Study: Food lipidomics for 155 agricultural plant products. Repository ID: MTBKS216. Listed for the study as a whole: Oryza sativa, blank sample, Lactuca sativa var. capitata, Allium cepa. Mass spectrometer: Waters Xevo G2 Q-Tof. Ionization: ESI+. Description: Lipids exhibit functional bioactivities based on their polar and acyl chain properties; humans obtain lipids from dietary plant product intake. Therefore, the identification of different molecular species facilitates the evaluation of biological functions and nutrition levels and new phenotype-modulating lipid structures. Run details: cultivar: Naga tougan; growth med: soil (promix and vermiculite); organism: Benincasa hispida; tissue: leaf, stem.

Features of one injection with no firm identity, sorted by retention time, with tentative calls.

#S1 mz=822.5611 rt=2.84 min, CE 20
strong [50-100%]:
184.0738 [C5H15NO4P+]
medium [15-50%]:
822.5571 [precursor]
weak [0-15%]:
181.1182 185.0619
ID: Likely formula C46H80NO9P ([M+H]+, ion C46H81NO9P+). Likely class: Glycerophospholipids.

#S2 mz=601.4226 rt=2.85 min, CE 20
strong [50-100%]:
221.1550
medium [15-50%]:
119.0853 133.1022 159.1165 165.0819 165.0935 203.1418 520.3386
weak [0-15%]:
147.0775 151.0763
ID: The ion is C40H57O4+. A better scan would help confirm this.

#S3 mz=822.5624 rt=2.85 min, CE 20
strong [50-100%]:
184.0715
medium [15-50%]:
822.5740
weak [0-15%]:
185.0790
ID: Best ion formula, uncertain: C46H81NO9P+. A better scan would help confirm this.

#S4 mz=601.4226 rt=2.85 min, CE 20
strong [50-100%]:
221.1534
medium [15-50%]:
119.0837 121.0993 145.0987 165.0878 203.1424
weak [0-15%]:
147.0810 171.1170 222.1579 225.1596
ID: The ion is C40H57O4+. A better scan would help confirm this. Some main peaks are unassigned, so the spectrum may be mixed.

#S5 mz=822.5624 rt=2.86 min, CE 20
strong [50-100%]:
184.0727 [C5H15NO4P+]
medium [15-50%]:
822.5685 [precursor]
weak [0-15%]:
184.0463 185.0753
ID: Probably PC 38:6;O, C46H80NO9P, as [M+H]+.

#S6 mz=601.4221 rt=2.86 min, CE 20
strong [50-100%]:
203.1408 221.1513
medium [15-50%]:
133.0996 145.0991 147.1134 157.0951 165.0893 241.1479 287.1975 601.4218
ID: The ion is C40H57O4+. A better scan would help confirm this. Some main peaks are unassigned, so the spectrum may be mixed.

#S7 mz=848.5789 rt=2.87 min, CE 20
strong [50-100%]:
184.0731 [C5H15NO4P+]
medium [15-50%]:
848.5817 [precursor]
weak [0-15%]:
185.0734 185.0818
ID: Probably PC 40:7;O, C48H82NO9P, as [M+H]+.

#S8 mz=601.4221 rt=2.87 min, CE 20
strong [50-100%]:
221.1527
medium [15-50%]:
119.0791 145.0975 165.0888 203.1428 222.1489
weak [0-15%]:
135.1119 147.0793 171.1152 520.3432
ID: The ion is C40H57O4+. A better scan would help confirm this. Some main peaks are unassigned, so the spectrum may be mixed.

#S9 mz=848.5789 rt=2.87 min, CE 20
strong [50-100%]:
184.0722 [C9H12O4+•]
weak [0-15%]:
121.0965 184.1697 185.0777
ID: Best ion formula, uncertain: C48H83NO9P+.

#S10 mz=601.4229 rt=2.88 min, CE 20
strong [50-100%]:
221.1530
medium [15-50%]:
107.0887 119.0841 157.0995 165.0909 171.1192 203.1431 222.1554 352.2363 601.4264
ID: The ion is C40H57O4+. A better scan would help confirm this.

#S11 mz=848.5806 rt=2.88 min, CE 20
strong [50-100%]:
184.0720 [C9H12O4+•]
medium [15-50%]:
848.5810 [precursor]
weak [0-15%]:
185.0797
ID: Best ion formula, uncertain: C48H83NO9P+.

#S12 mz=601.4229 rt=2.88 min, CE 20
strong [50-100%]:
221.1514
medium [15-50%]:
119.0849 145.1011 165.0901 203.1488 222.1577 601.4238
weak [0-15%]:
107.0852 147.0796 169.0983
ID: The ion is C40H57O4+. A better scan would help confirm this.

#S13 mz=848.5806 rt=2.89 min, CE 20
strong [50-100%]:
184.0722 [C9H12O4+•]
medium [15-50%]:
848.5820 [precursor]
weak [0-15%]:
185.0748
ID: Best ion formula, uncertain: C48H83NO9P+. Likely class: Glycerophospholipids.

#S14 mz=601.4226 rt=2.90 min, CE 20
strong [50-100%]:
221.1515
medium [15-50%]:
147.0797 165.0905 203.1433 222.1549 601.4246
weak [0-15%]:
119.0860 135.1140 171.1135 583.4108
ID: The ion is C40H57O4+. A better scan would help confirm this.

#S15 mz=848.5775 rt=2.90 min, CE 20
strong [50-100%]:
184.0723 [C5H15NO4P+]
medium [15-50%]:
848.5761 [precursor]
weak [0-15%]:
185.0791
ID: Likely formula C48H82NO9P ([M+H]+, ion C48H83NO9P+).

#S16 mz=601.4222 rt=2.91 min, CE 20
strong [50-100%]:
221.1525 [C14H21O2+]
medium [15-50%]:
159.1156 165.0918 [C10H13O2+] 203.1427 [C14H19O+] 601.4154
weak [0-15%]:
119.0871 121.1006 133.0979 157.0990 520.3456
ID: The ion is C40H57O4+. A better scan would help confirm this.

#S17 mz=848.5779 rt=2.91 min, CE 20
strong [50-100%]:
184.0725 [C5H15NO4P+]
medium [15-50%]:
848.5797 [precursor]
weak [0-15%]:
185.0743
ID: Probably PC 40:7;O, C48H82NO9P, as [M+H]+.

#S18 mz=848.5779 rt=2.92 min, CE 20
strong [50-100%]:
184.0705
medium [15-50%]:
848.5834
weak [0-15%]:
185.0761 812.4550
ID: Best ion formula, uncertain: C48H83NO9P+. A better scan would help confirm this.

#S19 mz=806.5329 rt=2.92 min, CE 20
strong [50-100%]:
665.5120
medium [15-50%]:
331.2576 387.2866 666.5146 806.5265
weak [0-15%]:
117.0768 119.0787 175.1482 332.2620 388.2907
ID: Best ion formula, uncertain: C45H77NO9P+.

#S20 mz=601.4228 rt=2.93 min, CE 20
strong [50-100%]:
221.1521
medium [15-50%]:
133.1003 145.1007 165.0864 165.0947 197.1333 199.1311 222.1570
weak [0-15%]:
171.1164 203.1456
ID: Best ion formula, uncertain: C40H57O4+.

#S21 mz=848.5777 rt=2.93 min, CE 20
strong [50-100%]:
184.0725 [C5H15NO4P+]
medium [15-50%]:
848.5778 [precursor]
weak [0-15%]:
185.0589 185.0741 813.4931 837.7599
ID: Probably PC 40:7;O, C48H82NO9P, as [M+H]+.

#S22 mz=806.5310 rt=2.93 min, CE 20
strong [50-100%]:
665.5054 [C43H70O3P+]
medium [15-50%]:
331.2622 [C22H35O2+] 335.2535 387.2918 665.5298 666.4957 666.5296 806.5205
weak [0-15%]:
175.1455 515.3638 [C32H52O3P+]
ID: Tentatively the lipid PE 40:7;O (C45H76NO9P, [M+H]+).

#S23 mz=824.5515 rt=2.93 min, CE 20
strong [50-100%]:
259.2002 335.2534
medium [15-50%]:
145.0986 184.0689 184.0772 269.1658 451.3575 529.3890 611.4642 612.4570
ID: Not annotated.

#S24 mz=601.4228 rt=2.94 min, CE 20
strong [50-100%]:
221.1533 [C14H21O2+]
medium [15-50%]:
145.1013 [C11H13+] 151.0748 [C9H11O2+] 159.1094 165.0918 [C10H13O2+] 203.1405
weak [0-15%]:
121.0997 133.1058 135.1130 356.2169
ID: Best ion formula, uncertain: C40H57O4+. Likely class: Prenol lipids.
Possible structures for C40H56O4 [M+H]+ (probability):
9'-cis-neoxanthin, CC(C=C=C1C(C)(C)CC(O)CC1(C)O)=CC=CC(C)=CC=CC=C(C)C=CC=C(C)C=CC12OC1(C)CC(O)CC2(C)C: 0.28
Neochrome, CC(C=C=C1C(C)(C)CC(O)CC1(C)O)=CC=CC(C)=CC=CC=C(C)C=CC=C(C)C1C=C2C(C)(C)CC(O)CC2(C)O1: 0.09
Salmoxanthin, CC(C=CC=C(C)C=CC1(O)C(C)=CC(O)CC1(C)C)=CC=CC=C(C)C=CC=C(C)C=CC12OC1(C)CC(O)CC2(C)C: 0.05
beta-Carotene-3,4,3'4'-tetrol, CC(C=CC=C(C)C=CC1=C(C)C(O)C(O)CC1(C)C)=CC=CC=C(C)C=CC=C(C)C=CC1=C(C)C(O)C(O)CC1(C)C: 0.04
something else: 0.54

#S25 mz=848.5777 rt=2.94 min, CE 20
strong [50-100%]:
184.0735 [C5H15NO4P+]
medium [15-50%]:
848.5784 [precursor]
weak [0-15%]:
167.0521 167.0955 185.0608 680.3925
ID: Probably PC 40:7;O, C48H82NO9P, as [M+H]+.

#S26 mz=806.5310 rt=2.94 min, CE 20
strong [50-100%]:
335.2585 [C21H35O3+] 387.2923 [C28H37N+•] 665.4993 665.5275 [C40H74O5P+] 666.5088 666.5435 [C43H72NO4+]
medium [15-50%]:
175.1467 331.2621 [C22H35O2+] 611.4932 806.5297 [precursor]
ID: Probably PE 40:7;O, C45H76NO9P, as [M+H]+. A better scan would help confirm this.

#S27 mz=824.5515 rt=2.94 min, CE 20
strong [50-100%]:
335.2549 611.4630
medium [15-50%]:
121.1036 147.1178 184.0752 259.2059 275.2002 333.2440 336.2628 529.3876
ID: No annotation.

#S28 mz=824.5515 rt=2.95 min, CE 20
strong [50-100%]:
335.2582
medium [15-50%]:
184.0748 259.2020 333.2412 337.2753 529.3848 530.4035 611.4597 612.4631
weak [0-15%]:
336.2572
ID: No annotation.

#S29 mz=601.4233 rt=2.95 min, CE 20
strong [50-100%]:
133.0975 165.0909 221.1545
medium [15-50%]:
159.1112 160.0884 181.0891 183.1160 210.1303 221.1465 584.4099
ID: The ion is C40H57O4+. A better scan would help confirm this. Some main peaks are unassigned, so the spectrum may be mixed.

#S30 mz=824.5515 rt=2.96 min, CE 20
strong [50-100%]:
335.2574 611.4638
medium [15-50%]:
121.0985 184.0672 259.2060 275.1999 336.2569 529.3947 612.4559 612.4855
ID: No confident match or formula.
